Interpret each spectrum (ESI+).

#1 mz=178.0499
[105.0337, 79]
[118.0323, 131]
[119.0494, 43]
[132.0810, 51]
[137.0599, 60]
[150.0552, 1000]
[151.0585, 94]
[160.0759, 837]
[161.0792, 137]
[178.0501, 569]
C9H8NO3+; most likely C9H7NO3 as [M+H]+. No structure assigned. Retention 29 s.

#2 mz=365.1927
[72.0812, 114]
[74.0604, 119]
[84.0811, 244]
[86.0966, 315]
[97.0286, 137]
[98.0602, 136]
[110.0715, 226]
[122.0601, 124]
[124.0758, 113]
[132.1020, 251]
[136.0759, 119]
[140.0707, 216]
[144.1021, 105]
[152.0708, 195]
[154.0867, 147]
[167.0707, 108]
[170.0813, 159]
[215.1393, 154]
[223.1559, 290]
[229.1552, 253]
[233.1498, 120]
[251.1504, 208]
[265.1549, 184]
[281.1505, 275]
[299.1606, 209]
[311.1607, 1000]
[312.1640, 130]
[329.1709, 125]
Tentative composition C15H29N2O8+. Retention 33 s.
Annotated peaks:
- m/z 72.0812 C4H10N+
- m/z 74.0604 C3H8NO+
- m/z 84.0811 C5H10N+
- m/z 86.0966 C5H12N+
- m/z 97.0286 C5H5O2+
- m/z 98.0602 C5H8NO+
- m/z 122.0601 C7H8NO+
- m/z 124.0758 C7H10NO+
- m/z 132.1020 C6H14NO2+
- m/z 136.0759 C8H10NO+
- m/z 140.0707 C7H10NO2+
- m/z 144.1021 C7H14NO2+
- m/z 152.0708 C8H10NO2+
- m/z 154.0867 C8H12NO2+
- m/z 167.0707 C9H11O3+
- m/z 170.0813 C8H12NO3+
- m/z 215.1393 C10H19N2O3+
- m/z 229.1552 C11H21N2O3+
- m/z 233.1498 C10H21N2O4+
- m/z 265.1549 C14H21N2O3+
- m/z 281.1505 C14H21N2O4+ (CH8O4 lost)
- m/z 299.1606 C14H23N2O5+ (CH6O3 lost)
- m/z 311.1607 C15H23N2O5+ (3 H2O lost)
- m/z 329.1709 C15H25N2O6+ (2 H2O lost)

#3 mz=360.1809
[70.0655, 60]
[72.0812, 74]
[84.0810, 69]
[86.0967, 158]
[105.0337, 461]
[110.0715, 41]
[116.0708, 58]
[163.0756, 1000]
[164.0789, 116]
Tentatively Di(propylene glycol) dibenzoate, CC(COCC(C)OC(=O)c1ccccc1)OC(=O)c1ccccc1 (C20H22O5, [M+NH4]+). Class: Benzene and substituted derivatives. Retention 33 s.
Possible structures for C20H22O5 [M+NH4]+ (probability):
- 0.60 Di(propylene glycol) dibenzoate, CC(COCC(C)OC(=O)c1ccccc1)OC(=O)c1ccccc1
- 0.14 2-(2-benzoyloxypropoxy)propyl benzoate, CC(COC(=O)c1ccccc1)OCC(C)OC(=O)c1ccccc1
- 0.06 2-(1-benzoyloxypropan-2-yloxy)propyl benzoate, CC(COC(=O)c1ccccc1)OC(C)COC(=O)c1ccccc1
- 0.04 3-(3-benzoyloxypropoxy)propyl benzoate, O=C(OCCCOCCCOC(=O)c1ccccc1)c1ccccc1
- 0.16 not listed
Annotated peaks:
- m/z 105.0337 C7H5O+
- m/z 163.0756 C10H11O2+

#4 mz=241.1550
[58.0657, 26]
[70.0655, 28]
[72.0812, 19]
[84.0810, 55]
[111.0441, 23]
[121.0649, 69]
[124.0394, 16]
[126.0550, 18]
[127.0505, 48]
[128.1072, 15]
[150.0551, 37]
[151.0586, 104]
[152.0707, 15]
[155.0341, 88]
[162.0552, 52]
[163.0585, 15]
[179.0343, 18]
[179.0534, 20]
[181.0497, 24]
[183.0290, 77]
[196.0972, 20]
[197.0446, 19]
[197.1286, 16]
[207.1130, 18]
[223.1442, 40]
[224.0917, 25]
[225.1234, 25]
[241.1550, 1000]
C12H21N2O3+; most likely C12H17NO3 as [M+NH4]+. No structure assigned. Retention 28 s.

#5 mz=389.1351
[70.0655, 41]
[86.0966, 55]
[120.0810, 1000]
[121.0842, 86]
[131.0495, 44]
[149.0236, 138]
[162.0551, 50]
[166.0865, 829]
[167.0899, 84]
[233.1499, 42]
Candidate ion formulas, none certain: C19H21N2O7+ (score 0.53, explains 83%). Top candidate: [M+H]+ of C19H20N2O7. Under C19H21N2O7+: fragment formulas: 166.0865 C9H12NO2+, 162.0551 C9H8NO2+, 149.0236 C8H5O3+, 131.0495 C9H7O+, 120.0810 C8H10N+, 86.0966 C5H12N+, 70.0655 C4H8N+. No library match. Retention 31 s.

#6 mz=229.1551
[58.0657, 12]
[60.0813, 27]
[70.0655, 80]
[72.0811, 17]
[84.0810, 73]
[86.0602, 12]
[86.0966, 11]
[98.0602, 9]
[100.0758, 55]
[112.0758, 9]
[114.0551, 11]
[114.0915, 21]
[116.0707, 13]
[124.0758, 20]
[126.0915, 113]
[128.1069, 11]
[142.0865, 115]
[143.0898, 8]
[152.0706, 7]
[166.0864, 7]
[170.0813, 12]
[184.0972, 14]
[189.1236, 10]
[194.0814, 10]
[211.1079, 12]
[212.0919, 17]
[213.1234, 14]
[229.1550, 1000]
C11H21N2O3+; most likely C11H20N2O3 as [M+H]+. No structure assigned. Retention 27 s.
Annotated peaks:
- m/z 58.0657 C3H8N+
- m/z 60.0813 C3H10N+
- m/z 70.0655 C4H8N+
- m/z 72.0811 C4H10N+
- m/z 84.0810 C5H10N+
- m/z 86.0602 C4H8NO+
- m/z 86.0966 C5H12N+
- m/z 98.0602 C5H8NO+
- m/z 100.0758 C5H10NO+
- m/z 112.0758 C6H10NO+
- m/z 114.0551 C5H8NO2+
- m/z 114.0915 C6H12NO+
- m/z 116.0707 C5H10NO2+
- m/z 124.0758 C7H10NO+
- m/z 126.0915 C7H12NO+
- m/z 128.1069 C7H14NO+
- m/z 142.0865 C7H12NO2+ (C4H9NO lost)
- m/z 152.0706 C8H10NO2+ (C3H11NO lost)
- m/z 166.0864 C9H12NO2+ (C2H9NO lost)
- m/z 170.0813 C8H12NO3+ (C3H9N lost)
- m/z 184.0972 C9H14NO3+ (C2H7N lost)
- m/z 189.1236 C8H17N2O3+ (C3H4 lost)
- m/z 213.1234 C10H17N2O3+ (CH4 lost)
- m/z 229.1550 C11H21N2O3+ (precursor)

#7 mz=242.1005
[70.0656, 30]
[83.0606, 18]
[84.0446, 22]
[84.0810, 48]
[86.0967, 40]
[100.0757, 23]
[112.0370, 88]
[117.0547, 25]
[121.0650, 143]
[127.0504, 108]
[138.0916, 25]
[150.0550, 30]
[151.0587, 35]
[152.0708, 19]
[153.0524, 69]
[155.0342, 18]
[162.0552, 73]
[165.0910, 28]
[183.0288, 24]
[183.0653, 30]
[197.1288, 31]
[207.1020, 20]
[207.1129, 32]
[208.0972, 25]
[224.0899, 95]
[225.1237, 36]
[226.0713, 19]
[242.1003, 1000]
Tentatively pantothenic acid, CC(C)(CO)C(O)C(=O)NCCC(=O)O (C9H17NO5, [M+Na]+). This scan alone may not settle the call. Retention 30 s.
Possible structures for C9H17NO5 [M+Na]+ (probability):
- 0.52 pantothenic acid, CC(C)(CO)C(O)C(=O)NCCC(=O)O
- 0.48 not listed
Annotated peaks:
- m/z 70.0656 C4H8N+
- m/z 84.0446 C4H6NO+
- m/z 84.0810 C5H10N+
- m/z 86.0967 C5H12N+
- m/z 100.0757 C5H10NO+
- m/z 112.0370 C3H7NNaO2+
- m/z 117.0547 C5H9O3+
- m/z 121.0650 C8H9O+
- m/z 138.0916 C8H12NO+
- m/z 150.0550 C8H8NO2+ (CH9NaO3 lost)
- m/z 152.0708 C8H10NO2+ (CH7NaO3 lost)
- m/z 153.0524 C6H10NaO3+ (C3H7NO2 lost)
- m/z 155.0342 C7H7O4+ (C2H10NNaO lost)
- m/z 183.0653 C9H11O4+ (H6NNaO lost)
- m/z 224.0899 C9H15NNaO4+ (H2O lost)
- m/z 242.1003 C9H17NNaO5+ (precursor)

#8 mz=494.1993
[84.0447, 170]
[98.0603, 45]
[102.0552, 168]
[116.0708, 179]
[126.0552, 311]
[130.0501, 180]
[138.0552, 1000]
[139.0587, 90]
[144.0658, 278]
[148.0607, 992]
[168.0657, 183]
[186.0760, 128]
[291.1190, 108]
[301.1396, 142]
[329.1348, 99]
Tentatively CC(=O)NC1C(O)OC(CO)C(O)C1OC(C)C(=O)NC(C)C(=O)NC(CCC(=O)O)C(=O)O or a related isomer (C19H31N3O12, [M+H]+). Retention 29 s.
Possible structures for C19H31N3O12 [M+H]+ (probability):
- 0.58 CC(=O)NC1C(O)OC(CO)C(O)C1OC(C)C(=O)NC(C)C(=O)NC(CCC(=O)O)C(=O)O
- 0.42 not listed
Annotated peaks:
- m/z 84.0447 C4H6NO+
- m/z 98.0603 C5H8NO+
- m/z 102.0552 C4H8NO2+
- m/z 116.0708 C5H10NO2+
- m/z 126.0552 C6H8NO2+
- m/z 130.0501 C5H8NO3+
- m/z 138.0552 C7H8NO2+
- m/z 144.0658 C6H10NO3+
- m/z 148.0607 C5H10NO4+
- m/z 168.0657 C8H10NO3+
- m/z 186.0760 C8H12NO4+
- m/z 291.1190 C11H19N2O7+
- m/z 301.1396 C13H21N2O6+
- m/z 329.1348 C14H21N2O7+

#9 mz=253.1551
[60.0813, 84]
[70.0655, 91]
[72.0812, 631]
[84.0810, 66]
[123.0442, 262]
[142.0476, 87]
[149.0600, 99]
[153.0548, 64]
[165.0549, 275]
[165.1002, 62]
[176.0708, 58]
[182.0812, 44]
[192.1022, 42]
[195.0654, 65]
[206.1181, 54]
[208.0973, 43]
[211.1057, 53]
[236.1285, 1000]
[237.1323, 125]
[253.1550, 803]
[M+H]+ of C13H20N2O3, probably N-(4-aminobutyl)-3-(3,4-dihydroxyphenyl)propanimidic acid, NCCCCNC(=O)CCc1ccc(O)c(O)c1. Class: Phenols. Retention 29 s.
Possible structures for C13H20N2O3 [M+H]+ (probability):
- 0.72 N-(4-aminobutyl)-3-(3,4-dihydroxyphenyl)propanimidic acid, NCCCCNC(=O)CCc1ccc(O)c(O)c1
- 0.28 not listed
Annotated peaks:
- m/z 60.0813 C3H10N+
- m/z 70.0655 C4H8N+
- m/z 72.0812 C4H10N+
- m/z 84.0810 C5H10N+
- m/z 123.0442 C7H7O2+
- m/z 149.0600 C9H9O2+
- m/z 153.0548 C8H9O3+
- m/z 165.0549 C9H9O3+ (C4H12N2 lost)
- m/z 176.0708 C10H10NO2+ (C3H11NO lost)
- m/z 182.0812 C9H12NO3+ (C4H9N lost)
- m/z 192.1022 C11H14NO2+ (C2H7NO lost)
- m/z 206.1181 C12H16NO2+ (CH5NO lost)
- m/z 208.0973 C11H14NO3+ (C2H7N lost)
- m/z 236.1285 C13H18NO3+ (NH3 lost)
- m/z 253.1550 C13H21N2O3+ (precursor)

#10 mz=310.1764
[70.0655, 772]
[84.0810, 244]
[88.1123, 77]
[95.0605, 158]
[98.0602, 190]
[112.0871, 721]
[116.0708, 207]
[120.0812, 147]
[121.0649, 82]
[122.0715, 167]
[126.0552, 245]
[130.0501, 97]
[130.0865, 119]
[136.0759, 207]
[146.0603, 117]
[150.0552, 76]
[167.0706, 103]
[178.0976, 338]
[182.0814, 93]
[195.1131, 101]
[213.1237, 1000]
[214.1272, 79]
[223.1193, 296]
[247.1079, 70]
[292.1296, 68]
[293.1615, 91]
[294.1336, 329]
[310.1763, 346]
Tentative composition C15H24N3O4+. Retention 26 s.
Possible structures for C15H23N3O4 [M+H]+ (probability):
- 0.38 Pro-Pro-Pro, O=C(O)C1CCCN1C(=O)C1CCCN1C(=O)C1CCCN1
- 0.62 not listed
Annotated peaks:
- m/z 70.0655 C4H8N+
- m/z 84.0810 C5H10N+
- m/z 88.1123 C5H14N+
- m/z 95.0605 C5H7N2+
- m/z 98.0602 C5H8NO+
- m/z 112.0871 C5H10N3+
- m/z 116.0708 C5H10NO2+
- m/z 120.0812 C8H10N+
- m/z 121.0649 C8H9O+
- m/z 122.0715 C6H8N3+
- m/z 126.0552 C6H8NO2+
- m/z 130.0501 C5H8NO3+
- m/z 130.0865 C6H12NO2+
- m/z 136.0759 C8H10NO+
- m/z 146.0603 C9H8NO+
- m/z 150.0552 C8H8NO2+
- m/z 167.0706 C9H11O3+
- m/z 178.0976 C9H12N3O+
- m/z 182.0814 C9H12NO3+
- m/z 195.1131 C10H15N2O2+
- m/z 213.1237 C10H17N2O3+ (C5H7NO lost)
- m/z 247.1079 C13H15N2O3+ (C2H9NO lost)
- m/z 310.1763 C15H24N3O4+ (precursor)

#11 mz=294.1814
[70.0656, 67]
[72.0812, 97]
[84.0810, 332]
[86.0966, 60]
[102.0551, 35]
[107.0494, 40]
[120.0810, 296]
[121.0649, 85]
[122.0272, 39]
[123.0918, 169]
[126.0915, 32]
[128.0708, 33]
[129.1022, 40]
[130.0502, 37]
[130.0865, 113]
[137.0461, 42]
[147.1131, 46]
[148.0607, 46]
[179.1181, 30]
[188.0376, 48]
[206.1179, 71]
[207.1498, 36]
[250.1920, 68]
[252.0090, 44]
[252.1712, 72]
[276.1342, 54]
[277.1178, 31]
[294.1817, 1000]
Tentative composition C15H24N3O3+. This scan alone may not settle the call. Retention 31 s.
Possible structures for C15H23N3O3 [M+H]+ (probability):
- 0.08 Lysylphenylalanine, NCCCCC(N)C(=O)NC(Cc1ccccc1)C(=O)O
- 0.08 phenylalanyllysine, NCCCCC(NC(=O)C(N)Cc1ccccc1)C(=O)O
- 0.84 not listed
Annotated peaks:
- m/z 70.0656 C4H8N+
- m/z 72.0812 C4H10N+
- m/z 84.0810 C5H10N+
- m/z 86.0966 C5H12N+
- m/z 102.0551 C4H8NO2+
- m/z 107.0494 C7H7O+
- m/z 120.0810 C8H10N+
- m/z 121.0649 C8H9O+
- m/z 123.0918 C7H11N2+
- m/z 126.0915 C7H12NO+
- m/z 128.0708 C6H10NO2+
- m/z 129.1022 C6H13N2O+
- m/z 130.0502 C5H8NO3+
- m/z 130.0865 C6H12NO2+
- m/z 147.1131 C6H15N2O2+
- m/z 179.1181 C10H15N2O+
- m/z 206.1179 C12H16NO2+ (C3H8N2O lost)
- m/z 207.1498 C12H19N2O+ (C3H5NO2 lost)
- m/z 250.1920 C14H24N3O+ (CO2 lost)
- m/z 252.1712 C13H22N3O2+ (C2H2O lost)
- m/z 294.1817 C15H24N3O3+ (precursor)

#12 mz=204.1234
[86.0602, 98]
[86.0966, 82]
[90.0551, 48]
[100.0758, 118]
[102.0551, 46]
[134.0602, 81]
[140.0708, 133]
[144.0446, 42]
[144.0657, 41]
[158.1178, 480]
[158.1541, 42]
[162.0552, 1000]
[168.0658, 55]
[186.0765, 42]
Ion formula C9H18NO4+; adduct and structure open. Some main peaks are unassigned, so the spectrum may be mixed. Retention 28 s.

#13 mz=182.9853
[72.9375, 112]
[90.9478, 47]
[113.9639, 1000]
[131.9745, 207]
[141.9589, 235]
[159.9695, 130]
Likely inorganic or metal-containing ion. Retention 32 s.

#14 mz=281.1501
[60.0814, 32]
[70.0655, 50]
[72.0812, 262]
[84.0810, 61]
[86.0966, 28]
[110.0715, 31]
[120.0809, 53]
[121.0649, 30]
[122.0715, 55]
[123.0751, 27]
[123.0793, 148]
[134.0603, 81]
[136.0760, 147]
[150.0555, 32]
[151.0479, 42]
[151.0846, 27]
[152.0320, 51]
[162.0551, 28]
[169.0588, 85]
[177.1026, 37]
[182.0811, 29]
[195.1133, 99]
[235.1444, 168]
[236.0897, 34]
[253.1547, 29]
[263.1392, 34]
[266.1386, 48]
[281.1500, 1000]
Tentative composition C14H21N2O4+. Retention 34 s.
Annotated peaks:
- m/z 60.0814 C3H10N+
- m/z 70.0655 C4H8N+
- m/z 72.0812 C4H10N+
- m/z 84.0810 C5H10N+
- m/z 86.0966 C5H12N+
- m/z 120.0809 C8H10N+
- m/z 121.0649 C8H9O+
- m/z 134.0603 C8H8NO+
- m/z 136.0760 C8H10NO+
- m/z 150.0555 C8H8NO2+
- m/z 162.0551 C9H8NO2+
- m/z 177.1026 C10H13N2O+
- m/z 182.0811 C9H12NO3+ (C5H9NO lost)
- m/z 195.1133 C10H15N2O2+ (C4H6O2 lost)
- m/z 235.1444 C13H19N2O2+ (CH2O2 lost)
- m/z 253.1547 C13H21N2O3+ (CO lost)
- m/z 263.1392 C14H19N2O3+ (H2O lost)
- m/z 281.1500 C14H21N2O4+ (precursor)

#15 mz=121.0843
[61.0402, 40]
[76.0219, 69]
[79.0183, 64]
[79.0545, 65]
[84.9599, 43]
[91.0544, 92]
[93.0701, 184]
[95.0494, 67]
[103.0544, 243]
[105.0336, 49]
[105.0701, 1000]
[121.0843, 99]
Tentative composition C8H10N+. What was isolated is the M+1 isotope of that ion. Retention 34 s.

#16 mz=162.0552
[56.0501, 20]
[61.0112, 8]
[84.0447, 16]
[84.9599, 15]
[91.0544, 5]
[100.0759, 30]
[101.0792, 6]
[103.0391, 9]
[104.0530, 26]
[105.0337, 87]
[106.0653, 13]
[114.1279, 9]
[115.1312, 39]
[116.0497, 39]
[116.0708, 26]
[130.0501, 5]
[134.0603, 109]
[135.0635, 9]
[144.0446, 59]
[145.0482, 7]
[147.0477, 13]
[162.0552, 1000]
Ion formula C9H8NO2+; adduct and structure open. This scan alone may not settle the call. Retention 26 s.
Possible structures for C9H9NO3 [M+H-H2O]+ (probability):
- 0.30 Hippuric acid, O=C(O)CNC(=O)c1ccccc1
- 0.70 not listed
Annotated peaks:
- m/z 91.0544 C7H7+ (C2HNO2 lost)
- m/z 105.0337 C7H5O+ (C2H3NO lost)
- m/z 106.0653 C7H8N+ (C2O2 lost)
- m/z 116.0497 C8H6N+ (CH2O2 lost)
- m/z 134.0603 C8H8NO+ (CO lost)
- m/z 144.0446 C9H6NO+ (H2O lost)
- m/z 162.0552 C9H8NO2+ (precursor)

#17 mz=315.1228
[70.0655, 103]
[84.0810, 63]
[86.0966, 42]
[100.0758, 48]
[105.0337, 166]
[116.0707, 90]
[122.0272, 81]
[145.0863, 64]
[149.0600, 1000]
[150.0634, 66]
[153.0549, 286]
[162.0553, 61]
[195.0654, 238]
Small ions: 153.0549 C8H9O3+, 145.0863 C7H13O3+, 116.0707 C5H10NO2+, 84.0810 C5H10N+, 70.0655 C4H8N+. No formula scored well. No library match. Retention 33 s.

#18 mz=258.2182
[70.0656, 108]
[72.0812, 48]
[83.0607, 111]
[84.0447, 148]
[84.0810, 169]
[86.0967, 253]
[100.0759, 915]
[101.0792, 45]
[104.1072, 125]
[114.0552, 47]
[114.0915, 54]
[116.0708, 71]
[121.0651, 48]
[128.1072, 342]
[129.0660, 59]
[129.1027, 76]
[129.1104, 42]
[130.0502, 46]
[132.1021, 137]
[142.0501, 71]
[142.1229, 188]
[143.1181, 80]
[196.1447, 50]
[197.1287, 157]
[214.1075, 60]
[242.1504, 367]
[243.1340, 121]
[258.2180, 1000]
C13H28N3O2+; most likely C13H27N3O2 as [M+H]+. No structure assigned. Retention 31 s.
Possible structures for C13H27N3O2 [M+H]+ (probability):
- 0.12 CCCC(=O)NCCCCNCCCNC(C)=O (in silico)
- 0.05 CCCC(=O)NCCCNCCCCNC(C)=O (in silico)
- 0.83 not listed
Annotated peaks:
- m/z 70.0656 C4H8N+
- m/z 72.0812 C4H10N+
- m/z 83.0607 C4H7N2+
- m/z 84.0447 C4H6NO+
- m/z 84.0810 C5H10N+
- m/z 86.0967 C5H12N+
- m/z 100.0759 C5H10NO+
- m/z 104.1072 C5H14NO+
- m/z 114.0552 C5H8NO2+
- m/z 114.0915 C6H12NO+
- m/z 116.0708 C5H10NO2+
- m/z 121.0651 C8H9O+
- m/z 128.1072 C7H14NO+
- m/z 129.0660 C5H9N2O2+
- m/z 129.1027 C6H13N2O+
- m/z 132.1021 C6H14NO2+
- m/z 142.1229 C8H16NO+
- m/z 143.1181 C7H15N2O+
- m/z 196.1447 C10H18N3O+ (C3H10O lost)
- m/z 258.2180 C13H28N3O2+ (precursor)

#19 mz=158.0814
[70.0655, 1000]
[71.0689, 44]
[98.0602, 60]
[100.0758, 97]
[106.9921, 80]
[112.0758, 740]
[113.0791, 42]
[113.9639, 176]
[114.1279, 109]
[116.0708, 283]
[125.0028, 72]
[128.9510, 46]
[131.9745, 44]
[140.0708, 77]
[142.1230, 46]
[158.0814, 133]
[M+H]+ of C7H11NO3, probably N-acetylproline, CC(=O)N1CCCC1C(=O)O. Retention 27 s.
Possible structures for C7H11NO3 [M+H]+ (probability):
- 0.71 N-acetylproline, CC(=O)N1CCCC1C(=O)O
- 0.29 not listed
Annotated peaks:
- m/z 70.0655 C4H8N+ pyrrolinium (proline/pyrrolidine immonium)
- m/z 98.0602 C5H8NO+ (C2H4O2 lost)
- m/z 100.0758 C5H10NO+ (C2H2O2 lost)
- m/z 112.0758 C6H10NO+ (CH2O2 lost)
- m/z 116.0708 C5H10NO2+ (C2H2O lost)
- m/z 140.0708 C7H10NO2+ (H2O lost)
- m/z 158.0814 C7H12NO3+ (precursor)

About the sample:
Sample origin: Mus musculus
Mass spectrometer: Q Exactive
Study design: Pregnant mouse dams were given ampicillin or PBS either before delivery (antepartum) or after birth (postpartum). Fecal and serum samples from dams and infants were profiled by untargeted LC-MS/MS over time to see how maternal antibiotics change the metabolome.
Material: feces
Method: C18 positive mode DDA Q Exactive
Project: Maternal Infant Mouse Antibiotics
